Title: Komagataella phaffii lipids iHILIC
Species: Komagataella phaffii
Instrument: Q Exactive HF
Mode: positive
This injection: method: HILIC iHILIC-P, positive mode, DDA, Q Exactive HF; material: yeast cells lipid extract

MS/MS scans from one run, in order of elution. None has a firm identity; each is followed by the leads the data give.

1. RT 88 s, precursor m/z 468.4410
[468.442,1.00] precursor
[368.351,0.49] C23H46NO2+ (C6H12O lost)
[328.325,0.10]
[311.297,0.10] C20H39O2+ (C9H19NO lost)
[52.047,0.06]
[229.934,0.06]
-> Likely formula C29H57NO3 ([M+H]+, ion C29H58NO3+). Confidence 0.82.
Possible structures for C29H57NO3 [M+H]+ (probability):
  CCCCCCCCCCCCCCCCCC(=O)OCCN1C(C)(C)CC(O)CC1(C)C (0.49)
  CCCCCCCCCCCCCCCCCCOC(=O)CN1C(C)(C)CC(O)CC1(C)C (0.04)
  other (0.47)

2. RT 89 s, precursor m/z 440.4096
[440.410,1.00] precursor
[340.322,0.55] C21H42NO2+ (C6H12O lost)
[300.292,0.11] C18H38NO2+ (C9H16O lost)
[283.268,0.08]
[53.079,0.05]
-> Likely formula C27H53NO3 ([M+H]+, ion C27H54NO3+). Confidence 0.86.
Possible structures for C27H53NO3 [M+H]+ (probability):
  CCCCCCCCCCCCCCCC(=O)OCCN1C(C)(C)CC(O)CC1(C)C (in silico) (0.22)
  other (0.78)

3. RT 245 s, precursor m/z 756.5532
[184.074,1.00] C5H15NO4P+
[185.080,0.20]
[328.157,0.05] C19H22NO4+
[356.898,0.05]
[494.889,0.05]
[112.150,0.05]
-> Likely the lipid PC 34:3 (C42H78NO8P, [M+H]+). Confidence 0.84.

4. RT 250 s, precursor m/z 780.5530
[184.074,1.00] C5H15NO4P+
[185.081,0.13] C9H13O4+
[303.434,0.12]
[145.576,0.04]
[223.661,0.04]
[69.020,0.03]
[71.414,0.03]
[65.332,0.03]
-> Likely formula C44H78NO8P ([M+H]+, ion C44H79NO8P+). Class: Glycerophospholipids. Confidence 0.92.
